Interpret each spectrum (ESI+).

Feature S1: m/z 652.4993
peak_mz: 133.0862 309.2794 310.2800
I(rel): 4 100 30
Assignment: [M+NH4]+ of C34H66O10; a weak lead is CCCCCCCCC=CCCCCCCCC(=O)OCCOCCOCCOCCOCCOCCOCCOCCO or something close to it. Class: Fatty Acyls. Confidence 0.60. It comes off at 541 s.
Peaks:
- 309.2794: C20H37O2+
Ranked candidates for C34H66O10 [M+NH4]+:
- 0.60 CCCCCCCCC=CCCCCCCCC(=O)OCCOCCOCCOCCOCCOCCOCCOCCO
- 0.40 other

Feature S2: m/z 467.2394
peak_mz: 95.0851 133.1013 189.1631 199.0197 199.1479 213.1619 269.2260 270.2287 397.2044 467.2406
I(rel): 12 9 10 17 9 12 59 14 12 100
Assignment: By mass alone: 133.1013 C10H13+, 95.0851 C7H11+. It comes off at 459 s.

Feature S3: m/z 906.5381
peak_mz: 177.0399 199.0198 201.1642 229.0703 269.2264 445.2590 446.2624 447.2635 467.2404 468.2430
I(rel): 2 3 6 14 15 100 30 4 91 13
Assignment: Tentative composition C52H76NO12+. This ion alone may not settle the call. Confidence 0.69. It comes off at 465 s.
Peaks:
- 201.1642: C15H21+
- 229.0703: C10H13O6+
- 269.2264: C20H29+
- 445.2590: C26H37O6+
- 467.2404: C28H35O6+

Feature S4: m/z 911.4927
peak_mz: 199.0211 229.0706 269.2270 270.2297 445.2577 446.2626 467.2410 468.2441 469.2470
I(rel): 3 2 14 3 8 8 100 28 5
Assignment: Tentative composition C52H72NaO12+. Confidence 0.70. It comes off at 464 s.
Peaks:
- 269.2270: C20H29+
- 445.2577: C26H37O6+

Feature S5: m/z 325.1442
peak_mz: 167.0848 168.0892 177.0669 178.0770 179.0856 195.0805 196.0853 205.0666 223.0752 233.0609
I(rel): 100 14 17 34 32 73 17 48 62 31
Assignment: Likely formula C20H20O4 ([M+H]+, ion C20H21O4+). Confidence 0.86. It comes off at 426 s.
Peaks:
- 167.0848: C13H11+
- 178.0770: C14H10+•
- 179.0856: C14H11+
- 195.0805: C14H11O+
- 223.0752: C15H11O2+
Ranked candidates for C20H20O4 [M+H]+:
- 0.34 diethyl (E)-2,3-diphenylbut-2-enedioate, CCOC(=O)C(=C(C(=O)OCC)c1ccccc1)c1ccccc1
- 0.66 other

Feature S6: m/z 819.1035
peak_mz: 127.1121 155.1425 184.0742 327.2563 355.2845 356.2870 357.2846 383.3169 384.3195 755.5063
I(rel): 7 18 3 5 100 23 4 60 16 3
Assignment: By mass alone: 155.1425 C10H19O+, 127.1121 C8H15O+. It comes off at 673 s.

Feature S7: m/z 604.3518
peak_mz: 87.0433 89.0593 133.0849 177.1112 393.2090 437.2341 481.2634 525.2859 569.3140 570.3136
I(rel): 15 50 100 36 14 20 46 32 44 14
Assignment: Neutral losses: H2O + NH3 to 569.3140. By mass alone: 89.0593 C4H9O2+, 87.0433 C4H7O2+. Commonly read as 89.0593 (polyethylene glycol unit), though other structures fit. It comes off at 284 s.

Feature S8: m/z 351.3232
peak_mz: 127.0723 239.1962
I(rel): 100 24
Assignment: Likely formula C19H38N6 ([M+H]+, ion C19H39N6+). This scan alone may not settle the call. Confidence 0.79. It comes off at 400 s.
Ranked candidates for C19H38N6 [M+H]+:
- 0.11 CC(C)(C)CC(C)(C)Nc1nc(N)nc(NC(C)(C)CC(C)(C)C)n1 (in silico)
- 0.04 CCC(C)(C)C(C)(C)N(c1nc(N)nc(N)n1)C(C)(C)C(C)(C)CC
- 0.85 other

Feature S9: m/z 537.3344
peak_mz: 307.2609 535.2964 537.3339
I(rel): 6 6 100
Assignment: Tentative composition C32H50KO4+. This ion alone may not settle the call. It comes off at 507 s.

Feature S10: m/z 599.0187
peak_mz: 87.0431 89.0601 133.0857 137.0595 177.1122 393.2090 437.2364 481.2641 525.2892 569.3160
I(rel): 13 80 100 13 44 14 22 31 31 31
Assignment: By mass alone: 133.0857 C6H13O3+, 89.0601 C4H9O2+. Commonly read as 133.0857 (polyethylene glycol unit), 89.0601 (polyethylene glycol unit), though other structures fit. It comes off at 283 s.

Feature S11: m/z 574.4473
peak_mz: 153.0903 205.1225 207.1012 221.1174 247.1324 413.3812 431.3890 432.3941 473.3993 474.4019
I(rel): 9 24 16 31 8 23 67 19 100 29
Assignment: Likely formula C35H56O5 ([M+NH4]+, ion C35H60NO5+). This scan alone may not settle the call. Confidence 0.81. It comes off at 667 s.
Peaks:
- 153.0903: C9H13O2+
- 205.1225: C13H17O2+
- 207.1012: C12H15O3+
- 221.1174: C13H17O3+
- 247.1324: C15H19O3+
- 431.3890: C29H51O2+
- 473.3993: C31H53O3+

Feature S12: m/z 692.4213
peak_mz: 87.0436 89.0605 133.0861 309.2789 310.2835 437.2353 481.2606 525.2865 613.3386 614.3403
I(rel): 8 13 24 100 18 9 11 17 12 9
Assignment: By mass alone: 133.0861 C6H13O3+, 87.0436 C4H7O2+. Commonly read as 133.0861 (polyethylene glycol unit), though other structures fit. It comes off at 483 s.

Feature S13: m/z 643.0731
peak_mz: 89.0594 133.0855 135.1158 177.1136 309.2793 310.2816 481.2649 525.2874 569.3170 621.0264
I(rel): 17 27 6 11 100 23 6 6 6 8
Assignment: By mass alone: 133.0855 C6H13O3+, 89.0594 C4H9O2+. Commonly read as 133.0855 (polyethylene glycol unit), 89.0594 (polyethylene glycol unit), though other structures fit. It comes off at 483 s.

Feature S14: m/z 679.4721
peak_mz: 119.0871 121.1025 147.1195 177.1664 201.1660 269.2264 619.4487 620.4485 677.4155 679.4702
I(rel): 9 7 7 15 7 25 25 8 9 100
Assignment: Neutral losses: C2H4O2 to 619.4487. It comes off at 730 s.

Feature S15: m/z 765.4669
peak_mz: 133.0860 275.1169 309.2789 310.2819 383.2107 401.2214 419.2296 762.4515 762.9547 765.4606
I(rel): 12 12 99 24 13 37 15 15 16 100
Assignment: By mass alone: 133.0860 C6H13O3+. It comes off at 494 s.

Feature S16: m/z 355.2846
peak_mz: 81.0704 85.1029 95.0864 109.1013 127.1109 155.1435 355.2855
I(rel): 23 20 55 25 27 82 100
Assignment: Likely formula C21H40O5 ([M+H-H2O]+, ion C21H39O4+). Class: Glycerolipids. Confidence 0.74. It comes off at 532 s.
Peaks:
- 81.0704: C6H9+
- 109.1013: C8H13+
- 127.1109: C8H15O+
- 155.1435: C10H19O+
- 355.2855: C21H39O4+ (precursor)

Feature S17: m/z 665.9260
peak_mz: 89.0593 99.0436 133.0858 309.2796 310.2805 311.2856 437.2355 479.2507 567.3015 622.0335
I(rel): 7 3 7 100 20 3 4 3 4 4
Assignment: By mass alone: 133.0858 C6H13O3+, 89.0593 C4H9O2+. It comes off at 519 s.

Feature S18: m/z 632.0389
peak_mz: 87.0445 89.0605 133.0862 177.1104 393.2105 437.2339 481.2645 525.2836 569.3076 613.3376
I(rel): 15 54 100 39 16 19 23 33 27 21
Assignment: By mass alone: 133.0862 C6H13O3+, 87.0445 C4H7O2+. Commonly read as 133.0862 (polyethylene glycol unit), though other structures fit. It comes off at 286 s.

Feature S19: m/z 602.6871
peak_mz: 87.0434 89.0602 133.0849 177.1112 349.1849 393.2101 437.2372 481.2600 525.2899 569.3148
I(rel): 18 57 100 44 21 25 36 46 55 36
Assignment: By mass alone: 89.0602 C4H9O2+, 87.0434 C4H7O2+. Commonly read as 89.0602 (polyethylene glycol unit), though other structures fit. It comes off at 283 s.

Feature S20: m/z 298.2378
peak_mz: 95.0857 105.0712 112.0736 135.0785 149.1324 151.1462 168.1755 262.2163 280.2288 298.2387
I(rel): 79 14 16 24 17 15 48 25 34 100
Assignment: Neutral losses: 2 H2O to 262.2163. By mass alone: 149.1324 C11H17+, 95.0857 C7H11+. It comes off at 366 s.

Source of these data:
Source given for the study: food metagenome
Mass spectrometer: maXis
Extract: ethanol-water
Material: food
Method: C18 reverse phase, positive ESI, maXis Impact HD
Dataset: GFOP - Food - Plate1-26;28
